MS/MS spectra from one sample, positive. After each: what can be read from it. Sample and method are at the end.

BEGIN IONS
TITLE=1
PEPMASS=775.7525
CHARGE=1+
407.3651 55 C30H47+
269.2241 19
251.2372 19 C17H31O+
243.2100 19 C18H27+
149.1319 21 C11H17+
137.1325 31 C10H17+
135.1163 36 C10H15+
125.1319 21 C9H17+
123.1167 52 C9H15+
121.1008 43 C9H13+
111.1164 46 C8H15+
109.1009 87 C8H13+
97.1007 100 C7H13+
95.0850 97 C7H11+
END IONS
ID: Tentative composition C51H99O4+. This ion alone may not settle the call. Retention 29.2 min.

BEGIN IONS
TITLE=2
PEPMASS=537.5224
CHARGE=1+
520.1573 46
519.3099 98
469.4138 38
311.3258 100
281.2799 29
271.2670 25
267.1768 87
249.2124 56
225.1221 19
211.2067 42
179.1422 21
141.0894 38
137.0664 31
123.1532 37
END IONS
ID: No confident formula. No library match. Retention 29.3 min.

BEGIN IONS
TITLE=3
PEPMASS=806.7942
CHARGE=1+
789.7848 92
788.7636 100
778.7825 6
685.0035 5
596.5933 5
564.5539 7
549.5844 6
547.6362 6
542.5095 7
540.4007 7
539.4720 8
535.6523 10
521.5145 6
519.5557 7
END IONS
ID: Tentative composition C52H104NO4+. A better scan would help confirm this. Retention 29.3 min.

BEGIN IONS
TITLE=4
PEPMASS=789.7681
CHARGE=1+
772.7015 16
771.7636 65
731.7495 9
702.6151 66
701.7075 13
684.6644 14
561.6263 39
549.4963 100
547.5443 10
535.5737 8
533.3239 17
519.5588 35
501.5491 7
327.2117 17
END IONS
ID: Tentative composition C52H101O4+. This ion alone may not settle the call. Retention 29.3 min.

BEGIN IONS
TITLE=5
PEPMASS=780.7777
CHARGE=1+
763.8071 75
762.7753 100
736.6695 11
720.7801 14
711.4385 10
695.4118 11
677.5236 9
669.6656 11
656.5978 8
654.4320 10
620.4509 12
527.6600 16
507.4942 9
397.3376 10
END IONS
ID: Tentative composition C50H102NO4+. Retention 29.4 min.

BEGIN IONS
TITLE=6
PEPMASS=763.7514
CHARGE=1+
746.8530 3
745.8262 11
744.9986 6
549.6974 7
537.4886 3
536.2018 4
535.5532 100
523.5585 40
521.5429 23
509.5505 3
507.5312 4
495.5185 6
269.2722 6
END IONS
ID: Tentative composition C50H99O4+. A better scan would help confirm this. Retention 29.4 min.

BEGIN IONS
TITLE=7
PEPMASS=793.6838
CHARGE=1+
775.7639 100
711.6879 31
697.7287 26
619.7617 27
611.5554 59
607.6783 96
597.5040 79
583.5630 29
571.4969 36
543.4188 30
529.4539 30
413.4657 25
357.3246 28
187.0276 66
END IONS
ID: The ion is C56H89O2+. A better scan would help confirm this. Some main peaks are unassigned, so the spectrum may be mixed. Retention 29.4 min.

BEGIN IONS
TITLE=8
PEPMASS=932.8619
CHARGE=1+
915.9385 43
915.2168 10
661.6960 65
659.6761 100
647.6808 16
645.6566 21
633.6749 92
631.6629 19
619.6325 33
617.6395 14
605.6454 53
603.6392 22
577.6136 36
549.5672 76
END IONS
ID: Tentative composition C59H114NO6+. Retention 29.5 min.

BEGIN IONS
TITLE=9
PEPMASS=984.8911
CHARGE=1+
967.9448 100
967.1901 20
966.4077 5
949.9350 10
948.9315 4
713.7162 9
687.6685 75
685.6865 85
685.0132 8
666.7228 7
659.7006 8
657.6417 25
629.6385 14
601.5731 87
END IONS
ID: The ion is C63H118NO6+. Retention 29.5 min.

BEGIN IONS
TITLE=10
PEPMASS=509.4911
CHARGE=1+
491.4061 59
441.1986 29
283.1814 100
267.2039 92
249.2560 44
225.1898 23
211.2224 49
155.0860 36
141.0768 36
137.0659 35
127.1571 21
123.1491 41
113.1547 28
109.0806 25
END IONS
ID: Tentative composition C33H65O3+. A better scan would help confirm this. Some main peaks are unassigned, so the spectrum may be mixed. Retention 29.6 min.

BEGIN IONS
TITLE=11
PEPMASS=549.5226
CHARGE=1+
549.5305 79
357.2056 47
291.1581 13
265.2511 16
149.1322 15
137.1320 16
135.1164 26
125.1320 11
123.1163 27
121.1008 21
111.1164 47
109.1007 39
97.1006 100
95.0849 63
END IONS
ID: Candidate ion formulas, none certain: C36H69O3+ (85% of fragment height). If C36H69O3+: fragment formulas: 265.2511 C18H33O+, 149.1322 C11H17+, 137.1320 C10H17+, 135.1164 C10H15+, 125.1320 C9H17+, 123.1163 C9H15+, 121.1008 C9H13+, 111.1164 C8H15+, 109.1007 C8H13+, 97.1006 C7H13+, 95.0849 C7H11+. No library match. Retention 29.6 min.

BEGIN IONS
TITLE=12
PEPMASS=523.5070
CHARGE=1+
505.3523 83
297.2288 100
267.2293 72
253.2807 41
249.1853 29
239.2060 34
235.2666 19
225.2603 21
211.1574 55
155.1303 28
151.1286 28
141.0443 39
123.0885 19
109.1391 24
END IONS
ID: Tentative composition C34H67O3+. A better scan would help confirm this. Retention 29.7 min.

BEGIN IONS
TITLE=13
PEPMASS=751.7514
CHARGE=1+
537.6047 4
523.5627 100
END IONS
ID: Tentative composition C49H99O4+. A better scan would help confirm this. Retention 29.8 min.

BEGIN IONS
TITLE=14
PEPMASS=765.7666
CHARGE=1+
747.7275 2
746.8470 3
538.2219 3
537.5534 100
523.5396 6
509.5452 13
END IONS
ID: Tentative composition C50H101O4+. A better scan would help confirm this. Some main peaks are unassigned, so the spectrum may be mixed. Retention 29.8 min.

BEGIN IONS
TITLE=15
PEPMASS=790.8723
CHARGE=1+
790.8729 100 precursor
773.8671 2
772.8629 4 C54H110N+ (H2O lost)
562.6281 1 C39H80N+
538.5913 1 C36H76NO+
535.5997 4
534.5971 11 C37H76N+
520.5814 1 C36H74N+
296.3307 1 C20H42N+
END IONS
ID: Tentatively N,N-dioctadecyloctadecan-1-amine oxide, CCCCCCCCCCCCCCCCCC[N+]([O-])(CCCCCCCCCCCCCCCCCC)CCCCCCCCCCCCCCCCCC or a related isomer (C54H111NO, [M+H]+). Retention 29.8 min.
Possible structures for C54H111NO [M+H]+ (probability): N,N-dioctadecyloctadecan-1-amine oxide, CCCCCCCCCCCCCCCCCC[N+]([O-])(CCCCCCCCCCCCCCCCCC)CCCCCCCCCCCCCCCCCC 0.60 | other 0.40

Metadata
Source given for the study: soil microbial community
Mass spectrometer: LTQ Orbitrap Velos Pro
Sample metadata: time: 90 min after wet-up; material: arid grassland soil; treatment: rewetting with water to 19% gravimetric water; method: LC-MS/MS positive mode, reversed-phase lipidomics
Dataset: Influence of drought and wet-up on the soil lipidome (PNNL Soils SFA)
Tags: soil lipidomics, drought, wet-up
